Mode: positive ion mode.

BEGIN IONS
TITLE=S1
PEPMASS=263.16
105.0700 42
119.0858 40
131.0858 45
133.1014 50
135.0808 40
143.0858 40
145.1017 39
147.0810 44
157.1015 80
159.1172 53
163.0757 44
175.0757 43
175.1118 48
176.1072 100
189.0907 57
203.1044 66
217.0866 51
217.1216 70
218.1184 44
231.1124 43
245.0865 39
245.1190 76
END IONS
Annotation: Small ions: 159.1172 C12H15+, 145.1017 C11H13+. Formula: undetermined. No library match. Retention time: 262 s.

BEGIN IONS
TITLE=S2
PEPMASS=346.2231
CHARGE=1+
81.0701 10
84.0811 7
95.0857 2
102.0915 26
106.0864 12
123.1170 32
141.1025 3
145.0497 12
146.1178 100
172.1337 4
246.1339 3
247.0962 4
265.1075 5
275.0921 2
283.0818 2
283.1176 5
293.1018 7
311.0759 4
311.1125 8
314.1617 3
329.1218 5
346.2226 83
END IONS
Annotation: Small ions: 146.1178 C7H16NO2+, 145.0497 C6H9O4+, 123.1170 C9H15+, 106.0864 C4H12NO2+, 102.0915 C5H12NO+. Formula: undetermined. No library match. Retention time: 170 s.

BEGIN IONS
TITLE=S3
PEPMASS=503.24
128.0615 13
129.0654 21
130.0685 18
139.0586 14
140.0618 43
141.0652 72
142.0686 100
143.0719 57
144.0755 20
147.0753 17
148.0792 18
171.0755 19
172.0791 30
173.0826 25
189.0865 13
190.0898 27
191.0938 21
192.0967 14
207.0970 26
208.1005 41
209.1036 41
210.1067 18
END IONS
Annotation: Small ions: 173.0826 C9H9N4+. Formula: undetermined. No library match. Retention time: 152 s.

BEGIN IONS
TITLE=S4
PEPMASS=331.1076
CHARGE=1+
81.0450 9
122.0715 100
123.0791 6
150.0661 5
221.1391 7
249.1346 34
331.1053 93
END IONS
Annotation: Small ions: 150.0661 C7H8N3O+, 122.0715 C6H8N3+, 81.0450 C4H5N2+. Formula: undetermined. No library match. Retention time: 53 s.

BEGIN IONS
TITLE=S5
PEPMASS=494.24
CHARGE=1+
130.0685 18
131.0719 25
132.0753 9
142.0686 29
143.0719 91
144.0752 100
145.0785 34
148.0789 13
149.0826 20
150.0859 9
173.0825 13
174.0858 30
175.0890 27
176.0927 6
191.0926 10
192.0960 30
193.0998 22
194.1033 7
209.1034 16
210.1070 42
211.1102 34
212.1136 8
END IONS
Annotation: Small ions: 173.0825 C9H9N4+, 149.0826 C7H9N4+. Formula: undetermined. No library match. Retention time: 89 s.

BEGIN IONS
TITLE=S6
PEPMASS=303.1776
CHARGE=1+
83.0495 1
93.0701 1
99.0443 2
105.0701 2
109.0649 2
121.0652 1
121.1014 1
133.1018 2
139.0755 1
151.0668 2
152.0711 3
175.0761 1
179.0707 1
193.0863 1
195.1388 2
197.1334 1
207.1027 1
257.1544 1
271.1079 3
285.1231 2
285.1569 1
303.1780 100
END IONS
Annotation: Small ions: 133.1018 C10H13+, 121.1014 C9H13+, 109.0649 C7H9O+, 105.0701 C8H9+, 99.0443 C5H7O2+. Formula: undetermined. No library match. Retention time: 257 s.

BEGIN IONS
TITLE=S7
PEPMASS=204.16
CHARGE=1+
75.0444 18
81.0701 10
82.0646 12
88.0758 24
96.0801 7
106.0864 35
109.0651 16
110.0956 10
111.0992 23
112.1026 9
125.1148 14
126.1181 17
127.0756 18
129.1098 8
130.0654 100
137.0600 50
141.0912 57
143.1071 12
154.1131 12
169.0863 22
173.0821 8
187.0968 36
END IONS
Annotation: Small ions: 143.1071 C8H15O2+, 106.0864 C4H12NO2+, 88.0758 C4H10NO+, 75.0444 C3H7O2+. Formula: undetermined. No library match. Retention time: 261 s.

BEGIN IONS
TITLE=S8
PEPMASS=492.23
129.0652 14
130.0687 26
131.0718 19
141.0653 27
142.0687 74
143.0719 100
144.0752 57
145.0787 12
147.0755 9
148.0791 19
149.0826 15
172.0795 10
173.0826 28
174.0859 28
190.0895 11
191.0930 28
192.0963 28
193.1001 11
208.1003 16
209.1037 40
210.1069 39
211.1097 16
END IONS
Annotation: Small ions: 173.0826 C9H9N4+, 149.0826 C7H9N4+. Formula: undetermined. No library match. Retention time: 90 s.

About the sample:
Source given for the study: environmental samples
Mass spectrometer: Q Exactive
Material: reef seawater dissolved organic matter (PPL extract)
Setting: coral reef, Moorea
Extract: solid-phase extraction (PPL)
Data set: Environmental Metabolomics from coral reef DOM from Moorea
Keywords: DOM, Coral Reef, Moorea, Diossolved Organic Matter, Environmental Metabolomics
